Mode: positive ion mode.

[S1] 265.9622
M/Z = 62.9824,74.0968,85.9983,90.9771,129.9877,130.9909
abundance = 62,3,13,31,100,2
Reads as inorganic or metal-containing ion. Estimated probability 0.80. Observed at 757 s.

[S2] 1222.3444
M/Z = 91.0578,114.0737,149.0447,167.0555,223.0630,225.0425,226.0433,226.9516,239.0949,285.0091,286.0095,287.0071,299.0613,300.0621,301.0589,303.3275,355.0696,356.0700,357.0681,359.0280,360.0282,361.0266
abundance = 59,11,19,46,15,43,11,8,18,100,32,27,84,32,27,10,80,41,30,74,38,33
Reads as siloxane background ion. Estimated probability 0.95. Observed at 758 s.

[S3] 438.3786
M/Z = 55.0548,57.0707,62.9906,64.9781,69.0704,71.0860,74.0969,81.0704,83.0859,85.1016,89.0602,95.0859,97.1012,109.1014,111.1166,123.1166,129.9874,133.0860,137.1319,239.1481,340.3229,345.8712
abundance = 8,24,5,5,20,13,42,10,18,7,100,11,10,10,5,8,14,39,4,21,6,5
Ion formula C23H52NO6+; adduct and structure open. Class: Organooxygen compounds. This scan alone may not settle the call. Estimated probability 0.95. Observed at 754 s.

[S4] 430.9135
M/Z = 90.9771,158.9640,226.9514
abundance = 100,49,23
Probably not a sample metabolite as such: salt cluster ion, C6H6O12Na7+. Estimated probability 0.84. Observed at 758 s.

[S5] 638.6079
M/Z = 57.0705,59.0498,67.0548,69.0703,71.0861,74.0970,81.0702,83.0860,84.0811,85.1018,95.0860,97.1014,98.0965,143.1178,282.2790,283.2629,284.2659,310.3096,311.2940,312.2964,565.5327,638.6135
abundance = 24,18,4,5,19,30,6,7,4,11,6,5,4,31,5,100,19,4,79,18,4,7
Fragments: 71.0861 C5H11+, 57.0705 C4H9+. Ion formula C40H80NO4+; adduct and structure open. Observed at 755 s.

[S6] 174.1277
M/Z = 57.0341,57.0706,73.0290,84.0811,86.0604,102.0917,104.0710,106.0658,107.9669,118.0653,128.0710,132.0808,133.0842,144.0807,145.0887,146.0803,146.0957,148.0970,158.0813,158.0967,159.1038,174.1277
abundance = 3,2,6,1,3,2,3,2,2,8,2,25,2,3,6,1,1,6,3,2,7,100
C12H16N+; most likely C12H15N as [M+H]+. No structure assigned. This scan alone may not settle the call. Estimated probability 0.88. Observed at 755 s.
Candidates for C12H15N [M+H]+, with the chance of each: 2,2,4-Trimethyl-1,2-dihydroquinoline, CC1=CC(C)(C)Nc2ccccc21 (0.39); not listed (0.61)

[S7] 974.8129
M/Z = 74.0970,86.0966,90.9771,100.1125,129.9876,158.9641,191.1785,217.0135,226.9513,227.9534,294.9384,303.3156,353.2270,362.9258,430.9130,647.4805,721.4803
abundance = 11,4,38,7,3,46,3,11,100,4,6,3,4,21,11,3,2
Probably not a sample metabolite as such: salt cluster ion, C14H10O24F6Na13+. Estimated probability 0.88. Observed at 755 s.

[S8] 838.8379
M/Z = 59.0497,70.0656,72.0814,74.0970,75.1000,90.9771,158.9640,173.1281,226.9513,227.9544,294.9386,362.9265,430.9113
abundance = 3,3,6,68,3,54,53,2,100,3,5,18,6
Small ions: 74.0970 C4H12N+, 72.0814 C4H10N+. Observed at 755 s.

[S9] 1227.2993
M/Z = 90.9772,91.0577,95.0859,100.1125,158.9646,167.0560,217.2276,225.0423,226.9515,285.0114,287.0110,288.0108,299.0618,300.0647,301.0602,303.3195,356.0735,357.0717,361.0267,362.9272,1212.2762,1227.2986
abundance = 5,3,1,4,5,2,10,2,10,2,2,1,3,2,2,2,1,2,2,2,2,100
Small ions: 100.1125 C6H14N+, 95.0859 C7H11+. Observed at 759 s.

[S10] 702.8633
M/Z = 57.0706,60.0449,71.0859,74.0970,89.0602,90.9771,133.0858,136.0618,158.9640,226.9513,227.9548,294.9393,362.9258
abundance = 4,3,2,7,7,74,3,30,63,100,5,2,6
Small ions: 136.0618 C5H6N5+, 89.0602 C4H9O2+, 74.0970 C4H12N+. Often a marker: 136.0618 (protonated adenine); isomers are possible. Observed at 758 s.

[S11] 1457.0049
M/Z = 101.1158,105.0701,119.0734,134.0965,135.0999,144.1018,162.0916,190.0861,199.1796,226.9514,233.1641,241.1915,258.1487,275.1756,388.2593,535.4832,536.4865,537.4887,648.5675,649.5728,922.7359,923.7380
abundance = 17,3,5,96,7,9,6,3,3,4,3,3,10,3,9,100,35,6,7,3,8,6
Small ions: 162.0916 C10H12NO+, 134.0965 C9H12N+. Observed at 758 s.

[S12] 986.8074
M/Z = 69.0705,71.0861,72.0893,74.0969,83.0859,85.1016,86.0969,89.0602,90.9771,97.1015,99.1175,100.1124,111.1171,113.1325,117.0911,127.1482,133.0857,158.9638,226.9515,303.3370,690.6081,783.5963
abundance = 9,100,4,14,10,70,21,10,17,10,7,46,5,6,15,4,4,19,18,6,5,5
Small ions: 117.0911 C6H13O2+, 100.1124 C6H14N+, 89.0602 C4H9O2+, 86.0969 C5H12N+, 85.1016 C6H13+, 83.0859 C6H11+, 74.0969 C4H12N+, 71.0861 C5H11+. Often a marker: 86.0969 (leucine or isoleucine immonium); isomers are possible. Observed at 754 s.

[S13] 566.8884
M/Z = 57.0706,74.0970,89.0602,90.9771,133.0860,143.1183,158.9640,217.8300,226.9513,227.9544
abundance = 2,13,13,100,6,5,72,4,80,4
Reads as inorganic or metal-containing ion. Estimated probability 0.80. Observed at 760 s.

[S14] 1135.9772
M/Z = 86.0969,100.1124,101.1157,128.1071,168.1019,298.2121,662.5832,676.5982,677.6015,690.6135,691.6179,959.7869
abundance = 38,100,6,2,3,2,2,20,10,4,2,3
C68H131N2O10+; most likely C34H65NO5 as [2M+H]+. No structure assigned. This ion alone may not settle the call. Estimated probability 0.78. Observed at 758 s.

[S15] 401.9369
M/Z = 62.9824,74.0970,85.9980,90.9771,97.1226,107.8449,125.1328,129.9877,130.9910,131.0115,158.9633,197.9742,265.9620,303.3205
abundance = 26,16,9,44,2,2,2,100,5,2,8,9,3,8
Reads as inorganic or metal-containing ion. Estimated probability 0.80. Observed at 760 s.

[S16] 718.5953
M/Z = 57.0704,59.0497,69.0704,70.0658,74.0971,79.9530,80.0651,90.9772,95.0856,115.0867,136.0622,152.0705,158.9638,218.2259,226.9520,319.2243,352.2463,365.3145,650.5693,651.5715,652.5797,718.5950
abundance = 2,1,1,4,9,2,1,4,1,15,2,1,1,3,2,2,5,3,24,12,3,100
Ion formula probably C42H81NNaO6+. This ion alone may not settle the call. Observed at 760 s.

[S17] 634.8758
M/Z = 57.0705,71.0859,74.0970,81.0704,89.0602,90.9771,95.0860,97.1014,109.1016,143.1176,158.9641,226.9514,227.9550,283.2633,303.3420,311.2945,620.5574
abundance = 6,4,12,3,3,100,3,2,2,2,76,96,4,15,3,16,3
Reads as inorganic or metal-containing ion. Estimated probability 0.80. Observed at 759 s.

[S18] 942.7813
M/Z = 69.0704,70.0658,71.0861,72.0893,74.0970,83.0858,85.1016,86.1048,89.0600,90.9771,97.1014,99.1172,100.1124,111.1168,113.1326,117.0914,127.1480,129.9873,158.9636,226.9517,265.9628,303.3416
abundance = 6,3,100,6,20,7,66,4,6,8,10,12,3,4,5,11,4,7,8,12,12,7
Small ions: 117.0914 C6H13O2+, 99.1172 C7H15+, 97.1014 C7H13+, 85.1016 C6H13+, 83.0858 C6H11+, 74.0970 C4H12N+, 71.0861 C5H11+, 69.0704 C5H9+. Observed at 759 s.

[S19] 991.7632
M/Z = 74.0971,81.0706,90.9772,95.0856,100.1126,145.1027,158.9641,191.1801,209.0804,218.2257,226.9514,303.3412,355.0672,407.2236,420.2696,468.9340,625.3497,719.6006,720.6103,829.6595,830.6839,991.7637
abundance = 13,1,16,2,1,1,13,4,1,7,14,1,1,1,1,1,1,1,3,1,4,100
Small ions: 100.1126 C6H14N+, 95.0856 C7H11+, 81.0706 C6H9+, 74.0971 C4H12N+. Observed at 754 s.

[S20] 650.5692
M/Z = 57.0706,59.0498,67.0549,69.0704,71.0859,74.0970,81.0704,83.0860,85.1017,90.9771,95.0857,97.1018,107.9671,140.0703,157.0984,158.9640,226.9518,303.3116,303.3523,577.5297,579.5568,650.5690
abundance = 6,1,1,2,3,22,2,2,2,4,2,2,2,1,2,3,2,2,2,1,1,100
Likely the lipid Cer 38:0;O4 (C38H77NO5, [M+Na]+). This ion alone may not settle the call. Estimated probability 0.84. Observed at 757 s.

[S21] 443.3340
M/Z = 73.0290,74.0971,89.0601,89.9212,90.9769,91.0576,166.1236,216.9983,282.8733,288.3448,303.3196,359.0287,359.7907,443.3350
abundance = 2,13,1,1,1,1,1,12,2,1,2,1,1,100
Ion formula C23H48NaO6+; adduct and structure open. This ion alone may not settle the call. Observed at 760 s.

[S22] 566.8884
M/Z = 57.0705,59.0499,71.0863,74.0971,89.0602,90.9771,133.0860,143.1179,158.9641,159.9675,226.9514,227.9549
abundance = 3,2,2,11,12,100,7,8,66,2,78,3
Reads as inorganic or metal-containing ion. Estimated probability 0.80. Observed at 755 s.

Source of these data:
Source given for the study: environmental samples
MS platform: Q Exactive HF
Preparation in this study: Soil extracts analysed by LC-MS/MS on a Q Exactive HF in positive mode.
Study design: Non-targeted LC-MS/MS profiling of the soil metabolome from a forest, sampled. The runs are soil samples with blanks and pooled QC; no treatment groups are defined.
Method: positive mode LC-MS/MS, Q Exactive HF
Setting: forest
Material: forest soil
Study: Tuebingen Forest Soil Meta-Metabolome
Repository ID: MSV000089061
